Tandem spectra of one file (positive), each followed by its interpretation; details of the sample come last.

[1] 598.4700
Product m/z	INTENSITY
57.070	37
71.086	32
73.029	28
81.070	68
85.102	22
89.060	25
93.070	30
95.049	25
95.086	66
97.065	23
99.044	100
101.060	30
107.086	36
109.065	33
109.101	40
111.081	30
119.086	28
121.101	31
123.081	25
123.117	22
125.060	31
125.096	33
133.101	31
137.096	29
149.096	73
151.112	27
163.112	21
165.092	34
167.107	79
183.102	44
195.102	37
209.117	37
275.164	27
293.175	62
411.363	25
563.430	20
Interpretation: Low-mass fragments fit 151.112 C10H15O+, 149.096 C10H13O+, 137.096 C9H13O+, 123.117 C9H15+, 119.086 C9H11+, 109.101 C8H13+, 109.065 C7H9O+, 107.086 C8H11+, 101.060 C5H9O2+, 97.065 C6H9O+, 95.086 C7H11+, 95.049 C6H7O+, 93.070 C7H9+, 89.060 C4H9O2+, 85.102 C6H13+, 81.070 C6H9+, 73.029 C3H5O2+, 71.086 C5H11+, 57.070 C4H9+. Tentative formulas, best first: C34H64NO7+ (100% of fragment height). Observed at 6.2 min.

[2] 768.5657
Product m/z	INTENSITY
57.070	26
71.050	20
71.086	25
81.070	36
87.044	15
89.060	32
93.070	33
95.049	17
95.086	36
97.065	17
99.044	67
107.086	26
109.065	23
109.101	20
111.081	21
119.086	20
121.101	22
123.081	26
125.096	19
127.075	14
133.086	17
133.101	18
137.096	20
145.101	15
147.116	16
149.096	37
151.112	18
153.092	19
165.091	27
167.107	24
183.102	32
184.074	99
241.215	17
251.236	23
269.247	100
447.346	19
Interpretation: Low-mass fragments fit 149.096 C10H13O+, 147.116 C11H15+, 145.101 C11H13+, 119.086 C9H11+, 111.081 C7H11O+, 109.101 C8H13+, 109.065 C7H9O+, 107.086 C8H11+, 97.065 C6H9O+, 95.086 C7H11+, 95.049 C6H7O+, 93.070 C7H9+, 89.060 C4H9O2+, 87.044 C4H7O2+, 81.070 C6H9+, 71.086 C5H11+, 71.050 C4H7O+, 57.070 C4H9+. Observed at 6.2 min.

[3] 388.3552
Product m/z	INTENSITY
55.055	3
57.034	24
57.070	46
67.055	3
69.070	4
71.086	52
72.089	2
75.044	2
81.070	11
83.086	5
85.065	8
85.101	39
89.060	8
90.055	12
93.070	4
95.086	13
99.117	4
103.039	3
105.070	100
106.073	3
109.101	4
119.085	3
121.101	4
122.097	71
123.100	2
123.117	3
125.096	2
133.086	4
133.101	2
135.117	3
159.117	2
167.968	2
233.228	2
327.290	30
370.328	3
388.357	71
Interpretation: C26H46NO+; most likely C26H45NO as [M+H]+. No structure assigned. This scan alone may not settle the call. Observed at 6.2 min.
Peak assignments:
- 57.034: C3H5O+
- 57.070: C4H9+
- 71.086: C5H11+
- 81.070: C6H9+
- 83.086: C6H11+
- 85.065: C5H9O+
- 85.101: C6H13+
- 93.070: C7H9+
- 95.086: C7H11+
- 99.117: C7H15+
- 105.070: C8H9+
- 109.101: C8H13+
- 122.097: C8H12N+
- 388.357: precursor
Chance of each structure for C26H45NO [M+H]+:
- N-(2-phenylethyl)octadecanamide, CCCCCCCCCCCCCCCCCC(=O)NCCc1ccccc1 (in silico): 0.14
- CCCCCCCCC=CCCCCCCCCNCCc1ccc(O)cc1: 0.06
- not listed: 0.80

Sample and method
Sample origin: Homo sapiens
Acquired on: Q Exactive
Material: vagina
Method: C18 positive ESI, Q Exactive
Clinical group: healthy
Extract: ethanol-water (9:1)
Study: Amerindians UrbanizationGradient
Repository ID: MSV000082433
